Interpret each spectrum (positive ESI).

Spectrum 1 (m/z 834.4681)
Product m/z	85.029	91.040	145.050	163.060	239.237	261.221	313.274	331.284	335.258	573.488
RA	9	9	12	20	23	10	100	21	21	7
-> Tentative composition C37H72NO19+. This scan alone may not settle the call. (p = 0.69). Retention time: 7.5 min.
Annotated peaks: 335.258 C21H35O3+; 331.284 C19H39O4+; 313.274 C19H37O3+; 261.221 C18H29O+; 239.237 C16H31O+; 163.060 C6H11O5+; 145.050 C6H9O4+; 91.040 C3H7O3+; 85.029 C4H5O2+

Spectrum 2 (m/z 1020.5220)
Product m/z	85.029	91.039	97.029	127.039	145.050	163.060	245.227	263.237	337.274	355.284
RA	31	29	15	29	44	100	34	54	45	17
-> Small ions: 127.039 C6H7O3+, 97.029 C5H5O2+, 91.039 C3H7O3+, 85.029 C4H5O2+. Retention time: 7.2 min.

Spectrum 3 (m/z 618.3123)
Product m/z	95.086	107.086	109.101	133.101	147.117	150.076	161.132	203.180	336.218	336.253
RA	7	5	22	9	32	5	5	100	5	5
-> Candidate ion formulas, none certain: C29H48NO13+ (score 0.75, explains 91%). The first would be C29H44O13 as [M+NH4]+. If C29H48NO13+: fragment formulas: 336.253 C20H34NO3+, 336.218 C19H30NO4+, 203.180 C15H23+, 161.132 C12H17+, 150.076 C5H12NO4+, 147.117 C11H15+, 133.101 C10H13+, 109.101 C8H13+, 107.086 C8H11+, 95.086 C7H11+. Retention time: 6.9 min.

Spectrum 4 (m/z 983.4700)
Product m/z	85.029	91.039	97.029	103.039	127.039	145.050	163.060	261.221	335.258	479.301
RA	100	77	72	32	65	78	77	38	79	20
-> Small ions: 127.039 C6H7O3+, 103.039 C4H7O3+, 97.029 C5H5O2+, 91.039 C3H7O3+, 85.029 C4H5O2+. Retention time: 6.9 min.

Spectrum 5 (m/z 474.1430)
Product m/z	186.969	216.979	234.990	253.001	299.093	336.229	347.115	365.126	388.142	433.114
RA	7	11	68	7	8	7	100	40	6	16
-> Candidate ion formulas, none certain: C20H28NO10S+ (score 0.37, explains 83%). Retention time: 6.3 min.

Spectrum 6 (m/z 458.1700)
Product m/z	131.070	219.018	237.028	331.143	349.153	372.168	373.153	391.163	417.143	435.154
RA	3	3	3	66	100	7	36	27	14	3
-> Tentative composition C26H24N3O5+. May be an in-source fragment. Retention time: 6.3 min.

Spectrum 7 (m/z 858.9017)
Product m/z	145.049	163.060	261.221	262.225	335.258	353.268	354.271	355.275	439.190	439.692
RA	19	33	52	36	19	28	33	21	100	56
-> No confident match or formula. Retention time: 7.1 min.

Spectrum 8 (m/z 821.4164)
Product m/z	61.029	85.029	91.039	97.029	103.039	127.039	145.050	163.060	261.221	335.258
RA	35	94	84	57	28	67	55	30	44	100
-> Tentative composition C39H65O18+. (p = 0.56). Retention time: 7.2 min.
Annotated peaks: 335.258 C21H35O3+; 261.221 C18H29O+; 163.060 C6H11O5+; 145.050 C6H9O4+; 127.039 C6H7O3+; 103.039 C4H7O3+; 97.029 C5H5O2+; 91.039 C3H7O3+; 85.029 C4H5O2+; 61.029 C2H5O2+

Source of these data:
Organism or sample type: Ficus mexicana
Mass spectrometer: Orbitrap Fusion
Sample: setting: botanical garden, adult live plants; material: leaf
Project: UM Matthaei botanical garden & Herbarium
